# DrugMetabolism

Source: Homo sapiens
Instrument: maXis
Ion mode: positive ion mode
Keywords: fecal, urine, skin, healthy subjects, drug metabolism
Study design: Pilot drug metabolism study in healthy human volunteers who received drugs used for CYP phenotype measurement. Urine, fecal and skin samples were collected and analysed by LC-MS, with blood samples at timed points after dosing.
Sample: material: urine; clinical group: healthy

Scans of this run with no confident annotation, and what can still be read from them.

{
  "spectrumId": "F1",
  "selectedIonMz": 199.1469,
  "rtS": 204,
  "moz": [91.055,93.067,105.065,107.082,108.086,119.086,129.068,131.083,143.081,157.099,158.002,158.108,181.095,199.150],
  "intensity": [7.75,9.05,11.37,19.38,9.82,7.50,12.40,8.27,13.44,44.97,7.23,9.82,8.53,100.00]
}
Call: Losses from the precursor: C3H6 to 157.099, C5H8 to 131.083.

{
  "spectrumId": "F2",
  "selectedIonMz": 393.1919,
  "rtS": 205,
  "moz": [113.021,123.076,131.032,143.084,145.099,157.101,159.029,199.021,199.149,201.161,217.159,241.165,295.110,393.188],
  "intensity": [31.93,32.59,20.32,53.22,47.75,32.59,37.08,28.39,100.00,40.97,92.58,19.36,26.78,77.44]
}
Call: Best ion formula, uncertain: C21H29O7+.
Fragment ions: m/z 131.032 C5H7O4+ | m/z 143.084 C11H11+ | m/z 145.099 C11H13+ | m/z 157.101 C12H13+ | m/z 159.029 C6H7O5+ | m/z 199.021 C8H7O6+ | m/z 199.149 C15H19+ | m/z 201.161 C15H21+ | m/z 217.159 C15H21O+ | m/z 393.188 C21H29O7+ (precursor)

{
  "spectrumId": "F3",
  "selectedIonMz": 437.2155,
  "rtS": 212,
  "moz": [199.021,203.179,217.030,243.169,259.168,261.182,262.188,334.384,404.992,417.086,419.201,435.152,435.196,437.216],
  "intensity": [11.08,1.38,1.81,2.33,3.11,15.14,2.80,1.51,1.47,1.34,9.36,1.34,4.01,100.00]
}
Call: Best ion formula, uncertain: C21H34NaO8+. This ion alone may not settle the call.
Fragment ions: m/z 203.179 C15H23+ | m/z 217.030 C6H10NaO7+ | m/z 243.169 C15H24NaO+ | m/z 261.182 C15H26NaO2+ | m/z 419.201 C21H32NaO7+ (H2O lost) | m/z 437.216 C21H34NaO8+ (precursor)

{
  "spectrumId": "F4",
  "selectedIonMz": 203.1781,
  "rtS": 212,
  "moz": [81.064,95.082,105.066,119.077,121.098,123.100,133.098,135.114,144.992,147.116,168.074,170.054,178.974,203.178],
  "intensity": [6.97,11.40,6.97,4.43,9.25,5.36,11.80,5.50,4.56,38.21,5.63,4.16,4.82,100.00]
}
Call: Composition C15H23+; not identified further.

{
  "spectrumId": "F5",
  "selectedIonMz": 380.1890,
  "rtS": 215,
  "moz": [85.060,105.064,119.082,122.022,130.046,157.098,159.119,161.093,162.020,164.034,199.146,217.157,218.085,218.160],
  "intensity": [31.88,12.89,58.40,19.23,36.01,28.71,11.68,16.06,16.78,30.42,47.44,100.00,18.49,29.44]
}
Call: By mass alone: 105.064 C3H9N2O2+.

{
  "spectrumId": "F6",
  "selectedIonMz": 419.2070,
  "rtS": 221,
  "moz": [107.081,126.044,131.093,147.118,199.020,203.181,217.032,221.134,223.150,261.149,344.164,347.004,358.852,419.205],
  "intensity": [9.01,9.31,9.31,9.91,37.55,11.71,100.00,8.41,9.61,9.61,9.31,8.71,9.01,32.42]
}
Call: Best ion formula, uncertain: C21H32NaO7+. A better scan would help confirm this.
Fragment ions: m/z 147.118 C11H15+ | m/z 199.020 C6H8NaO6+ | m/z 261.149 C16H21O3+ | m/z 419.205 C21H32NaO7+ (precursor)

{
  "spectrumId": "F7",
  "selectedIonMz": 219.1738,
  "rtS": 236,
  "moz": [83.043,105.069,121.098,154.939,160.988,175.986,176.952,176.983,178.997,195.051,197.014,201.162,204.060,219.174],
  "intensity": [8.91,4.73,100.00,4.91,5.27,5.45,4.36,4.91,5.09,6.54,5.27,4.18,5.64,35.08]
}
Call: Best ion formula, uncertain: C15H23O+. This ion alone may not settle the call. Some main peaks are unassigned, so the spectrum may be mixed.

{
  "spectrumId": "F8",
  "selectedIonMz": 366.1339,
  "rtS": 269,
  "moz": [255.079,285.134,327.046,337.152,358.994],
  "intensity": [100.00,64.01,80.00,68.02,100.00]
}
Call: Best ion formula, uncertain: C21H20NO5+.

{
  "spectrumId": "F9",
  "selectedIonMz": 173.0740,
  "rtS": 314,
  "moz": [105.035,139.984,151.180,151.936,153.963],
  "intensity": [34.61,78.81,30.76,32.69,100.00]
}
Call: Reads as inorganic or metal-containing ion. A better scan would help confirm this.
